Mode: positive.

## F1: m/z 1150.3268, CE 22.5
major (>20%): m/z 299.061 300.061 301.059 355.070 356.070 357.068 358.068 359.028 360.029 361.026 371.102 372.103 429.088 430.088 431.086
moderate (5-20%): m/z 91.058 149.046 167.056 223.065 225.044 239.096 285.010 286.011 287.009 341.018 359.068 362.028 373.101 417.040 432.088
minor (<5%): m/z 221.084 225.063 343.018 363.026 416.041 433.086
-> Reads as siloxane background ion. (p = 0.95). tR 10.0 min.

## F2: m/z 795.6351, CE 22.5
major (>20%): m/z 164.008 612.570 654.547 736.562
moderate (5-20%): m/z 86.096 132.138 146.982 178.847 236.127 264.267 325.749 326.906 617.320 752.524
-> Precursor loses C3H9N to 736.562. Small ions: 132.138 C7H18NO+, 86.096 C5H12N+. No formula scored well. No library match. tR 10.0 min.

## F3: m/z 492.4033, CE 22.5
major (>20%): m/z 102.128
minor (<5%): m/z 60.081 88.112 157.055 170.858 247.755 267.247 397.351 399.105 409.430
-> Tentative composition C30H54NO4+. (p = 0.65). tR 10.1 min.
Peak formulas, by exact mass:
- 102.128 C6H16N+

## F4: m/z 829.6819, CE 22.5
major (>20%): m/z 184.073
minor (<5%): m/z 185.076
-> Tentative composition C47H94N2O7P+. Another ion of the same compound would help confirm this. (p = 0.62) The spectrum may be mixed. tR 10.1 min.
Peak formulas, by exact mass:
- 184.073 C5H15NO4P+

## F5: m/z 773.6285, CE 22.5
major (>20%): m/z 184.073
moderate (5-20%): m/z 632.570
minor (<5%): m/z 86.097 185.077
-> Probably PC O-36:2, C44H86NO7P, as [M+H]+. The selected precursor is its M+1 isotope peak. (p = 0.80) The spectrum may be mixed. tR 10.1 min.

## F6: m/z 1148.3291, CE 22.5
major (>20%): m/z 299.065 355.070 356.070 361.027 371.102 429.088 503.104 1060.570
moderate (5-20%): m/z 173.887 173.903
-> Reads as siloxane background ion. A better scan would help confirm this. (p = 0.93). tR 10.1 min.

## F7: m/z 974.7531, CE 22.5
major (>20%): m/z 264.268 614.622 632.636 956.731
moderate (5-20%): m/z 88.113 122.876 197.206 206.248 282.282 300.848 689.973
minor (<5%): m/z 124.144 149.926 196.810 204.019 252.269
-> C54H104NO13+; most likely C54H103NO13 as [M+H]+. No structure assigned. Likely class: Sphingolipids. A better scan would help confirm this. (p = 0.93). tR 10.2 min.
Peak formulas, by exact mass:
- 88.113 C5H14N+
- 252.269 C17H34N+
- 264.268 C18H34N+
- 614.622 C42H80NO+
- 632.636 C42H82NO2+

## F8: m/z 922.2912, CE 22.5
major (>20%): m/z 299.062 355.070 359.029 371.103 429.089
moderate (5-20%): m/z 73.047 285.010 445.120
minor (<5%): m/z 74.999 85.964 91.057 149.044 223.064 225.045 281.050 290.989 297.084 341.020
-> Reads as siloxane background ion. (p = 0.95). tR 10.4 min.

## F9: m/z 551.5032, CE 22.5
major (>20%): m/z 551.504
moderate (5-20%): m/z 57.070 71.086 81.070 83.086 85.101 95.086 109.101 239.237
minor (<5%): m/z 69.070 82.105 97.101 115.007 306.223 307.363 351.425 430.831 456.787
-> Tentative composition C35H67O4+. tR 10.4 min.
Peak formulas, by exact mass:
- 57.070 C4H9+
- 69.070 C5H9+
- 71.086 C5H11+
- 81.070 C6H9+
- 83.086 C6H11+
- 85.101 C6H13+
- 95.086 C7H11+
- 97.101 C7H13+
- 109.101 C8H13+
- 239.237 C16H31O+
- 551.504 C35H67O4+ precursor

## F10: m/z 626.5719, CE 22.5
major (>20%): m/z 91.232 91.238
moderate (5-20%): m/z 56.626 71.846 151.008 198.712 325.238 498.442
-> Tentative composition C38H76NO5+. A better scan would help confirm this. Some main peaks are unassigned, so the spectrum may be mixed. tR 10.5 min.

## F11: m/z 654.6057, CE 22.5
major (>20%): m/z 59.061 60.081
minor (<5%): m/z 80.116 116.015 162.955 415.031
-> Small ions: 60.081 C3H10N+, 59.061 C2H7N2+. No formula scored well. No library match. tR 10.5 min.

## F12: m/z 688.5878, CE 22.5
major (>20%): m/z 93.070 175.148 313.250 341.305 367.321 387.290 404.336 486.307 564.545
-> Tentative composition C43H78NO5+. Likely class: Glycerolipids. (p = 0.81). tR 10.5 min.
Peak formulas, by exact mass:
- 93.070 C7H9+
- 175.148 C13H19+
- 341.305 C21H41O3+
- 367.321 C23H43O3+
- 387.290 C25H39O3+
- 404.336 C22H46NO5+

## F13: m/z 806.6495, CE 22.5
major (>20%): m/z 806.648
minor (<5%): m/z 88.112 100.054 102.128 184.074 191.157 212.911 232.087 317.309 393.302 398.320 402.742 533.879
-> Small ions: 102.128 C6H16N+, 88.112 C5H14N+. No formula scored well. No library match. tR 10.7 min.

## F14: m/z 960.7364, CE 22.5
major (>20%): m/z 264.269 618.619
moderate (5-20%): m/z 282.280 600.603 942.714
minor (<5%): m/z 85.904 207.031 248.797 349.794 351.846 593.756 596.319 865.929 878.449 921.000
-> No formula scored well. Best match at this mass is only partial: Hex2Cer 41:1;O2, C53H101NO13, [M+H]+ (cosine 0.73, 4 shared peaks). tR 10.8 min.

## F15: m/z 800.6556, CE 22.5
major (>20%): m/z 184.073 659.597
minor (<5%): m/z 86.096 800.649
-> Probably PC O-38:2, C46H90NO7P, as [M+H]+. (p = 0.86). tR 10.8 min.
Peak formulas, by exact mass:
- 184.073 C5H15NO4P+
- 659.597 C43H79O4+
- 800.649 C46H91NO7P+ precursor

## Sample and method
Sample origin: Homo sapiens
Mass spectrometer: Thermo Q Exactive Orbitrap
This injection: material: HepG2 cells; method: Reversed phase; Acquity CSH C18 (100 x 2.1mm, 1.7um); strain: HepG2; treatment: untreated control; time: 24 h
Project: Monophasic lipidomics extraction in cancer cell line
